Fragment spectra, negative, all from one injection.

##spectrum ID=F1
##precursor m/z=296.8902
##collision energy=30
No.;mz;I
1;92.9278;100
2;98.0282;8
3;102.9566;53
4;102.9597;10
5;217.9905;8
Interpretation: Reads as inorganic or metal-containing ion. A better scan would help confirm this. (p = 0.78) The spectrum may be mixed. Retention 828 s.

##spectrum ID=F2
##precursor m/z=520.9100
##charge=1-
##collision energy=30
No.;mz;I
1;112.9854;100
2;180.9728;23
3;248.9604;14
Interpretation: Reads as inorganic or metal-containing ion. (p = 0.80). Retention 825 s.

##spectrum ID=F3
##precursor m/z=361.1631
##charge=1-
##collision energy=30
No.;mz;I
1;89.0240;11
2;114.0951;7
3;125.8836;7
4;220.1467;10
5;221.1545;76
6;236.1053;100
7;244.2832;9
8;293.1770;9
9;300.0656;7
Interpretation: Tentatively CC(C)(C)C1=CC(O)(CCC(=O)O)C=C(C(C)(C)C)C1=O (C17H26O4, [M-H+HCOONa]-). This ion alone may not settle the call. (p = 0.60). Retention 826 s.
Fragment ions: 89.0240: C3H5O3-; 220.1467: C14H20O2-•; 221.1545: C14H21O2-; 236.1053: C13H16O4-•; 293.1770: C17H25O4- loss of CHNaO2

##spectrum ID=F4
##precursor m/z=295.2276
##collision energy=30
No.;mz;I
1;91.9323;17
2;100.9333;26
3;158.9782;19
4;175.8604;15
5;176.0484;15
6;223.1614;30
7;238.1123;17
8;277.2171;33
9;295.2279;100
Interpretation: Ion formula C18H31O3-; adduct and structure open. A better scan would help confirm this. Some main peaks are unassigned, so the spectrum may be mixed. Retention 824 s.

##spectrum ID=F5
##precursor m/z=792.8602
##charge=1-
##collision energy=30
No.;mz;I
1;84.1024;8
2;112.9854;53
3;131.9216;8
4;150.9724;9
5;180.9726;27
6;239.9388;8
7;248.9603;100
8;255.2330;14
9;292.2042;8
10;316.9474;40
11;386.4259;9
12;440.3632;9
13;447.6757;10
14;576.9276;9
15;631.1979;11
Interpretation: Reads as salt cluster ion (C12H8O20F6Na9-). (p = 0.64). Retention 824 s.

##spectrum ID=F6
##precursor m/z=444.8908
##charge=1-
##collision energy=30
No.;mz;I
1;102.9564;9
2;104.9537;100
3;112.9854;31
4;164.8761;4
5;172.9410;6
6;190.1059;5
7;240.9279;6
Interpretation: Reads as inorganic or metal-containing ion. (p = 0.80). Retention 828 s.

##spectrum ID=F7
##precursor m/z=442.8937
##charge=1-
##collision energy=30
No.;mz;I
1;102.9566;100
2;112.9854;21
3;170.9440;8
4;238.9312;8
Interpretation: Reads as inorganic or metal-containing ion. (p = 0.80). Retention 828 s.

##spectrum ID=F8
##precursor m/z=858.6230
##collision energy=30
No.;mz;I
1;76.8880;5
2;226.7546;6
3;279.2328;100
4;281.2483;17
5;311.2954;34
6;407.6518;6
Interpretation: A weak lead: PC 38:2, C46H88NO8P, [M+HCOO]-. (p = 0.58). Retention 825 s.
Fragment ions: 279.2328: C18H31O2-; 281.2483: C18H33O2-; 311.2954: C20H39O2-

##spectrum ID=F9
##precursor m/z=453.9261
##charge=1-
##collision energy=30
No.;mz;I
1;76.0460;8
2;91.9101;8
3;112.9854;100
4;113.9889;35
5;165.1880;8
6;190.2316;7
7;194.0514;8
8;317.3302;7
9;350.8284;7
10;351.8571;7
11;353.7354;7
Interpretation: Reads as inorganic or metal-containing ion. A better scan would help confirm this. (p = 0.78). Retention 826 s.

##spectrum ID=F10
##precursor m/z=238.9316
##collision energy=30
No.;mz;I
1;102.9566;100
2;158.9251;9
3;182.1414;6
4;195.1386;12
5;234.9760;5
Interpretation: Reads as inorganic or metal-containing ion. (p = 0.80). Retention 827 s.

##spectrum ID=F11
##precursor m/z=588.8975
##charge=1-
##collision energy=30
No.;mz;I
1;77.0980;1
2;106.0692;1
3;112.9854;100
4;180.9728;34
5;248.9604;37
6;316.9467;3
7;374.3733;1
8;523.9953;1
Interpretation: Reads as inorganic or metal-containing ion. (p = 0.80). Retention 827 s.

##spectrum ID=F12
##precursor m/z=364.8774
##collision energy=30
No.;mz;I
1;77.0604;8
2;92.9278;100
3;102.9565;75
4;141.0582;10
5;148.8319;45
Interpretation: Reads as inorganic or metal-containing ion. (p = 0.80). Retention 828 s.

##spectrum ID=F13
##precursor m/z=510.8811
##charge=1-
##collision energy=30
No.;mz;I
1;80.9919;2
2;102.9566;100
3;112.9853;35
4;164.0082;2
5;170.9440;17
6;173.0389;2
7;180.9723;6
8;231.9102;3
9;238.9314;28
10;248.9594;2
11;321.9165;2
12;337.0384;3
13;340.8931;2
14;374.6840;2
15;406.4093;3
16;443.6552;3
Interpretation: Reads as inorganic or metal-containing ion. (p = 0.80). Retention 825 s.

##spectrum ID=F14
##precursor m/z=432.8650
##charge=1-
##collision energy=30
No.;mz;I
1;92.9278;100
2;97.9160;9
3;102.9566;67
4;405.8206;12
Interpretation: Reads as salt cluster ion (C5H5O10Cl2Na6-). (p = 0.75). Retention 827 s.

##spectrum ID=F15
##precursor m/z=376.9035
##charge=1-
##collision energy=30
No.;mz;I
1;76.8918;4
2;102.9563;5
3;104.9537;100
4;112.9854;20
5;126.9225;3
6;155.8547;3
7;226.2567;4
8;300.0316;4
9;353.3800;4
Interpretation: Reads as inorganic or metal-containing ion. (p = 0.80). Retention 826 s.

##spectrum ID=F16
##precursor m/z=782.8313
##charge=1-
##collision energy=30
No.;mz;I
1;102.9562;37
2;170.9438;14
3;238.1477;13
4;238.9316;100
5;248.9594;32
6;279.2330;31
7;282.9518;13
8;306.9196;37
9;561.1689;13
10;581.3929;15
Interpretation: Reads as salt cluster ion (C11H11O22ClNa11-). (p = 0.84). Retention 824 s.

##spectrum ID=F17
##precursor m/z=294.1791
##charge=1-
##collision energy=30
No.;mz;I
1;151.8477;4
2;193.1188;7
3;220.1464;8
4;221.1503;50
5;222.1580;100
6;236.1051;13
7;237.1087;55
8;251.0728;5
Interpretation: Ion formula C17H25O4-; adduct and structure open. The selected precursor is its M+1 isotope peak. Retention 824 s.

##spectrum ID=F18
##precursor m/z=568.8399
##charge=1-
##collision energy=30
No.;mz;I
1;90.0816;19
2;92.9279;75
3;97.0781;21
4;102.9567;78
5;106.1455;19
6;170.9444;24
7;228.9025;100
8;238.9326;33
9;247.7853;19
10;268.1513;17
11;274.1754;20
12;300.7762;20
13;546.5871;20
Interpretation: Reads as inorganic or metal-containing ion. (p = 0.80). Retention 826 s.

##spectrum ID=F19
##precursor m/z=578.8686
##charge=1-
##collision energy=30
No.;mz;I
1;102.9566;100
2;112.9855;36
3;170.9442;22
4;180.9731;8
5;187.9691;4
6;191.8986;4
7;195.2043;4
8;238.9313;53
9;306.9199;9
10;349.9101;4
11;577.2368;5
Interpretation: Reads as inorganic or metal-containing ion. (p = 0.80). Retention 828 s.

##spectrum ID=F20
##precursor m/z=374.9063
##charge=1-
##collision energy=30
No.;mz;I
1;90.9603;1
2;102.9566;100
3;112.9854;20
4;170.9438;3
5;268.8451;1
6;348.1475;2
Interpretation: Reads as salt cluster ion (C5H5O10ClNa5-). (p = 0.97). Retention 825 s.

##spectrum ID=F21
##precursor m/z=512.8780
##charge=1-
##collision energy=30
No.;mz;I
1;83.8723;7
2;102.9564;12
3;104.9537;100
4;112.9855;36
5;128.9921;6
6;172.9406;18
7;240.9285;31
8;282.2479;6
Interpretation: Reads as inorganic or metal-containing ion. (p = 0.80). Retention 825 s.

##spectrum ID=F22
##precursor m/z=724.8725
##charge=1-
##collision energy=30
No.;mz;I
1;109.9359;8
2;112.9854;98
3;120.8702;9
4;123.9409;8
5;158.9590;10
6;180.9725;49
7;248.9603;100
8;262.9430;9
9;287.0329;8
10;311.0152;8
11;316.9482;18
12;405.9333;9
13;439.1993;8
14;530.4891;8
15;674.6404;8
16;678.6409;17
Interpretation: Reads as salt cluster ion (C11H7O18F6Na8-). (p = 0.87). Retention 825 s.

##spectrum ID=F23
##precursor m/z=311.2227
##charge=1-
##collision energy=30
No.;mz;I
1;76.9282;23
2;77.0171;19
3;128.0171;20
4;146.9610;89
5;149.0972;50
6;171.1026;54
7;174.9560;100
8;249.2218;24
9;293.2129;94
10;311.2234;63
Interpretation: Ion formula probably C18H31O4-. Retention 827 s.

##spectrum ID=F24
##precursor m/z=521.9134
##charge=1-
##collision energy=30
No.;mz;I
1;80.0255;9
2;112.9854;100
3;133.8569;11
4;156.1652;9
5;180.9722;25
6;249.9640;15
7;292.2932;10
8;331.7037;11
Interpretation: Reads as inorganic or metal-containing ion. (p = 0.65). Retention 825 s.

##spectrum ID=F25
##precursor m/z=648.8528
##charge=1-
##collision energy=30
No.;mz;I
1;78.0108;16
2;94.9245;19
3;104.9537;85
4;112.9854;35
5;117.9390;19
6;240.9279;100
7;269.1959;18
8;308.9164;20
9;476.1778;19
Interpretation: Reads as inorganic or metal-containing ion. (p = 0.80). Retention 824 s.

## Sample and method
Organism: Helicoverpa armigera
Mass spectrometer: Thermo Fusion Tribrid Orbitrap
Time: early response (0.5-6 h)
Medium: artificial diet
Method: negative mode
Material: whole larvae
Treatment: artificial diet (control)
This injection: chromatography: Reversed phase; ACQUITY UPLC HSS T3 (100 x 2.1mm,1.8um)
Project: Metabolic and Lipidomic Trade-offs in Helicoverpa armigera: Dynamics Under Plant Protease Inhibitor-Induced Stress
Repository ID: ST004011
